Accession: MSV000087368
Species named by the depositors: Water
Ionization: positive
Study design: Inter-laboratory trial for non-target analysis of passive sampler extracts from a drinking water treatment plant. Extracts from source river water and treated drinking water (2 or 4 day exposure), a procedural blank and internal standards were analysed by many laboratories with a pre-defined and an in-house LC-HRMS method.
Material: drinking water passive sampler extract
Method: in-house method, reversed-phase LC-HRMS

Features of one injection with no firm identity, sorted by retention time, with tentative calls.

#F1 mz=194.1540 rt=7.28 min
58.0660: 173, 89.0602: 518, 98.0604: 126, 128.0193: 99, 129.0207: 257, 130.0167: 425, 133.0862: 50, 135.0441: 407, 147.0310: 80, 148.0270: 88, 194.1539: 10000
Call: Ion formula probably C12H20NO+. This spectrum alone may not be enough to confirm it.

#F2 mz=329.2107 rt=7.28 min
69.0705: 733 C5H9+, 81.0705: 2174 C6H9+, 93.0703: 2041 C7H9+, 95.0860: 2085 C7H11+, 98.9845: 10000, 100.1124: 1466, 107.0856: 4529 C8H11+, 109.0648: 705 C7H9O+, 109.1014: 2407 C8H13+, 121.1013: 1962 C9H13+, 123.0803: 624 C8H11O+, 125.0963: 1586 C8H13O+, 131.0858: 1957 C10H11+, 133.1014: 1520 C10H13+, 149.0960: 1730 C10H13O+, 173.0962: 928 C12H13O+, 193.1223: 4158 C12H17O2+, 199.0757: 834 C13H11O2+, 207.1019: 1875 C12H15O3+, 207.1381: 707 C13H19O2+, 209.1166: 919 C12H17O3+, 217.0865: 856 C13H13O3+, 217.1227: 2866 C14H17O2+, 223.1305: 623, 231.1383: 2479 C15H19O2+, 247.1335: 769 C15H19O3+, 259.1694: 1760 C17H23O2+, 271.1695: 5298 C18H23O2+, 272.1730: 1898, 273.1490: 840 C17H21O3+, 286.1560: 3911 C18H22O3+•, 287.1630: 5728, 287.1996: 2261 C19H27O2+, 288.1673: 1718, 311.1990: 3154, 329.2115: 8423 C21H29O3+ (precursor)
Call: Ion C21H29O3+, likely [M+H]+ of C21H28O3; structure open. Class: Benzopyrans. Estimated probability 0.83.
Ranked candidates for C21H28O3 [M+H]+: CCCCCc1cc(O)c2c(c1)OC(C)(C)C1=C2C(=O)C(C)CC1, p=8%; CCCCCc1cc(O)c2c(c1)OC(C)(C)C1=C2CC(C)CC1=O, p=8%; other, p=84%

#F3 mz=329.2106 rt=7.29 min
71.0498: 1504 C4H7O+, 71.0863: 643 C5H11+, 81.0704: 620 C6H9+, 93.0702: 671 C7H9+, 95.0862: 804 C7H11+, 97.0652: 2441 C6H9O+, 98.9847: 2537, 100.1124: 725, 105.0705: 567 C8H9+, 107.0858: 7417 C8H11+, 108.0891: 640, 109.1014: 7285 C8H13+, 110.1047: 599, 123.1169: 2285 C9H15+, 125.0960: 1761 C8H13O+, 127.0750: 597 C7H11O2+, 133.1010: 688 C10H13+, 135.0441: 1893 C8H7O2+, 151.1119: 2971 C10H15O+, 181.1216: 764 C11H17O2+, 193.1224: 4880 C12H17O2+, 201.0900: 695 C13H13O2+, 205.1221: 10000 C13H17O2+, 206.1258: 643, 207.1014: 2325 C12H15O3+, 231.1380: 682 C15H19O2+, 233.1513: 1044, 243.1371: 1506 C16H19O2+, 245.1538: 696 C16H21O2+, 259.1689: 1547 C17H23O2+, 271.1700: 2559 C18H23O2+, 272.1727: 660, 288.1674: 569, 313.1821: 728, 313.2162: 4287, 314.2186: 723
Call: Ion C21H29O3+, likely [M+H]+ of C21H28O3; structure open. Estimated probability 0.75.

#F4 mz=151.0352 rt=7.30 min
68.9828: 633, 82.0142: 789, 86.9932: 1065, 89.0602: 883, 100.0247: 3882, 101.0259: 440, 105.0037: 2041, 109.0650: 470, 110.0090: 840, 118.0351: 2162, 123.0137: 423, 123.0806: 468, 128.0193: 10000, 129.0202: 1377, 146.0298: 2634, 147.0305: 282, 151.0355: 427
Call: Probably not a sample metabolite as such: magnesium adduct ion, MgC5H7N2O2+. Estimated probability 0.79.

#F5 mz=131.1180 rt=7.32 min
53.0031: 218, 57.0708: 4997 C4H9+, 58.0660: 1602 C3H8N+, 72.0815: 2088 C4H10N+, 74.0970: 1089 C4H12N+, 75.0558: 807 C2H7N2O+, 85.1017: 10000, 86.0969: 370, 86.1050: 521, 98.0074: 201, 103.0871: 1538 C4H11N2O+, 115.9681: 207, 131.1178: 2711 C6H15N2O+ (precursor)
Call: Ion C6H15N2O+, likely [M+H]+ of C6H14N2O; structure open. Estimated probability 0.93.
Ranked candidates for C6H14N2O [M+H]+: N-butyl-N-ethylnitrous amide, CCCCN(CC)N=O, p=31%; other, p=69%

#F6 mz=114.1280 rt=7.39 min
53.0030: 1726, 55.0549: 636 C4H7+, 56.0585: 496, 57.0708: 423 C4H9+, 58.0659: 522 C3H8N+, 59.0498: 2124, 69.0705: 556 C5H9+, 70.0658: 10000 C4H8N+, 71.0862: 8667 C5H11+, 72.0449: 2607, 74.0970: 994 C4H12N+, 91.9324: 378, 98.0968: 2708 C6H12N+
Call: Ion formula probably C7H16N+. Estimated probability 0.67.

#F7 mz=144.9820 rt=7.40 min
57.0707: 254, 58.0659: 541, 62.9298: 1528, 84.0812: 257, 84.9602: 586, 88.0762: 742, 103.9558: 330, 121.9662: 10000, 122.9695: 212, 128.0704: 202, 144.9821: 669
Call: Probably not a sample metabolite as such: iron adduct ion, FeC3H7NO2+. This scan alone may not settle the call. Estimated probability 0.95.

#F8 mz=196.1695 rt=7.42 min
69.0706: 10000 C5H9+, 74.0970: 4976 C4H12N+, 81.0705: 7153 C6H9+, 83.0859: 6597 C6H11+, 95.0860: 4607 C7H11+, 106.9925: 4978, 125.0023: 6064, 141.0000: 6060, 155.8748: 5137, 192.0558: 5049
Call: Ion formula probably C12H22NO+. Estimated probability 0.84.

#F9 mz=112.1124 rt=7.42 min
58.0660: 10000 C3H8N+, 59.0693: 347, 69.0343: 212, 69.0706: 215, 83.0609: 206, 84.0814: 236, 112.1123: 4146 C7H14N+ (precursor)
Call: Ion formula probably C7H14N+. This spectrum alone may not be enough to confirm it. Estimated probability 0.59.
Ranked candidates for C7H14N [M]+: 1,1-dimethyl-3,6-dihydro-2H-pyridin-1-ium, C[N+]1(C)CC=CCC1, p=22%; other, p=78%

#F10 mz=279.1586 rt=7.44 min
57.0707: 1243 C4H9+, 134.0963: 369, 149.0232: 10000 C8H5O3+, 150.0265: 869, 164.9196: 228, 192.1375: 262, 219.0574: 403, 220.1333: 202
Call: Ion C16H23O4+, likely [M+H]+ of C16H22O4; structure open. Class: Benzene and substituted derivatives. This scan alone may not settle the call. Estimated probability 0.93.
Ranked candidates for C16H22O4 [M+H]+: Dibutyl phthalate, CCCCOC(=O)c1ccccc1C(=O)OCCCC, p=25%; Diisobutyl phthalate, CC(C)COC(=O)c1ccccc1C(=O)OCC(C)C, p=14%; other, p=61%

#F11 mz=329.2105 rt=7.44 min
59.0613: 668, 69.0705: 764 C5H9+, 71.0863: 773 C5H11+, 81.0704: 2219 C6H9+, 83.0860: 654 C6H11+, 90.9771: 793, 93.0703: 1923 C7H9+, 95.0861: 1561 C7H11+, 97.0654: 812 C6H9O+, 98.9846: 10000, 100.1127: 809, 107.0859: 5923 C8H11+, 109.1017: 2048 C8H13+, 121.1014: 2338 C9H13+, 125.0965: 1880 C8H13O+, 133.1014: 2239 C10H13+, 149.0960: 1792 C10H13O+, 173.0954: 597 C12H13O+, 193.1221: 3125 C12H17O2+, 199.0759: 674 C13H11O2+, 205.1214: 807 C13H17O2+, 207.1015: 1891 C12H15O3+, 209.1171: 1609 C12H17O3+, 217.0859: 1545 C13H13O3+, 217.1223: 2927 C14H17O2+, 231.1378: 2590 C15H19O2+, 245.1532: 685 C16H21O2+, 259.1684: 2195 C17H23O2+, 271.1693: 6621 C18H23O2+, 272.1727: 1539, 273.1469: 1614, 286.1563: 2993 C18H22O3+•, 287.1634: 5503 C18H23O3+, 287.2004: 2976 C19H27O2+, 311.1998: 4478 C21H27O2+, 329.2104: 7788 C21H29O3+ (precursor)
Call: Ion C21H29O3+, likely [M+H]+ of C21H28O3; structure open. Class: Benzopyrans. Estimated probability 0.82.
Ranked candidates for C21H28O3 [M+H]+: CCCCCc1cc(O)c2c(c1)OC(C)(C)C1=C2C(=O)C(C)CC1, p=8%; CCCCCc1cc(O)c2c(c1)OC(C)(C)C1=C2CC(C)CC1=O, p=8%; other, p=84%

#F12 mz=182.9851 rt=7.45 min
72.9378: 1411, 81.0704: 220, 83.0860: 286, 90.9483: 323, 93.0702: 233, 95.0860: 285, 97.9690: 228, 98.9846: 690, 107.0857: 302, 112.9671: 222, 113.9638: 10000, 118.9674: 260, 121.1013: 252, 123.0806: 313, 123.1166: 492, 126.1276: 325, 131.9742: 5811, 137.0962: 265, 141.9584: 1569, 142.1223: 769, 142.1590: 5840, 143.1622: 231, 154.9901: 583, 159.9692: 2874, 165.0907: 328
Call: No formula scored well. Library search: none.

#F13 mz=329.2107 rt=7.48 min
71.0864: 1494 C5H11+, 81.0707: 1426 C6H9+, 93.0701: 828 C7H9+, 95.0859: 933 C7H11+, 97.0653: 1984 C6H9O+, 98.9845: 2920, 100.1125: 2198, 107.0858: 10000 C8H11+, 109.1015: 8696 C8H13+, 123.1169: 1525 C9H15+, 125.0961: 2505 C8H13O+, 133.1013: 815 C10H13+, 135.0439: 3081 C8H7O2+, 151.1118: 3157 C10H15O+, 181.1217: 933 C11H17O2+, 193.1223: 5962 C12H17O2+, 194.1264: 890, 201.0900: 936 C13H13O2+, 205.1222: 7788 C13H17O2+, 207.1013: 904 C12H15O3+, 207.1372: 822 C13H19O2+, 209.1174: 737 C12H17O3+, 217.1221: 915 C14H17O2+, 231.1375: 955 C15H19O2+, 233.1530: 818 C15H21O2+, 243.1384: 1653 C16H19O2+, 247.1685: 895 C16H23O2+, 257.1531: 723 C17H21O2+, 259.1685: 952 C17H23O2+, 261.1482: 853 C16H21O3+, 271.1696: 2472 C18H23O2+, 272.1727: 1483, 273.1485: 714 C17H21O3+, 312.2040: 718, 313.1819: 750, 313.2153: 3928
Call: Ion C21H29O3+, likely [M+H]+ of C21H28O3; structure open. Estimated probability 0.75.

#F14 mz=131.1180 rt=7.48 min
57.0708: 5514 C4H9+, 58.0659: 1608 C3H8N+, 61.0769: 270, 70.0662: 206, 72.0815: 1959 C4H10N+, 74.0970: 1013 C4H12N+, 75.0560: 315, 85.1018: 10000, 86.1051: 512, 103.0868: 1928 C4H11N2O+, 131.1181: 3037 C6H15N2O+ (precursor)
Call: Ion C6H15N2O+, likely [M+H]+ of C6H14N2O; structure open. Estimated probability 0.93.
Ranked candidates for C6H14N2O [M+H]+: N-butyl-N-ethylnitrous amide, CCCCN(CC)N=O, p=31%; other, p=69%

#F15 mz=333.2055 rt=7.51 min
71.0499: 571 C4H7O+, 107.0858: 2390 C8H11+, 109.1012: 1061 C8H13+, 125.0962: 2158 C8H13O+, 135.1169: 357, 153.0909: 4617 C9H13O2+, 154.0946: 423, 193.1218: 702 C12H17O2+, 207.1013: 8638 C12H15O3+, 208.1046: 1172, 225.1121: 648 C12H17O4+, 233.1542: 448 C15H21O2+, 245.1532: 400 C16H21O2+, 257.1524: 938, 263.1641: 2559 C16H23O3+, 264.1669: 451, 275.1637: 10000 C17H23O3+, 276.1677: 1996, 315.1943: 796, 315.2317: 1119, 316.2355: 363, 333.2056: 674 C20H29O4+ (precursor)
Call: [M+H]+ of C20H28O4; a weak lead is Cannabichromanon, CCCCCc1cc(O)c2c(c1)OC(C)(C)C(CCC(C)=O)C2=O or something close to it. Class: Benzopyrans. Estimated probability 0.52.
Ranked candidates for C20H28O4 [M+H]+: Cannabichromanon, CCCCCc1cc(O)c2c(c1)OC(C)(C)C(CCC(C)=O)C2=O, p=47%; other, p=53%

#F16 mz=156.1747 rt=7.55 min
53.0394: 151 C4H5+, 55.0551: 241 C4H7+, 57.0705: 60 C4H9+, 58.0660: 825 C3H8N+, 69.0705: 266 C5H9+, 70.0659: 64 C4H8N+, 72.0815: 255 C4H10N+, 74.0972: 287 C4H12N+, 83.0862: 156 C6H11+, 86.0968: 69 C5H12N+, 95.0496: 577, 95.0860: 361, 97.0651: 70, 98.0963: 56 C6H12N+, 100.1125: 176 C6H14N+, 102.0915: 66, 105.0449: 179, 106.9925: 66, 112.0759: 77, 125.0024: 284, 126.0910: 82, 126.1278: 638 C8H16N+, 140.1431: 563 C9H18N+, 141.0006: 279, 141.1512: 268, 156.1747: 10000 C10H22N+ (precursor)
Call: The ion is C10H22N+. This scan alone may not settle the call. Estimated probability 0.92.
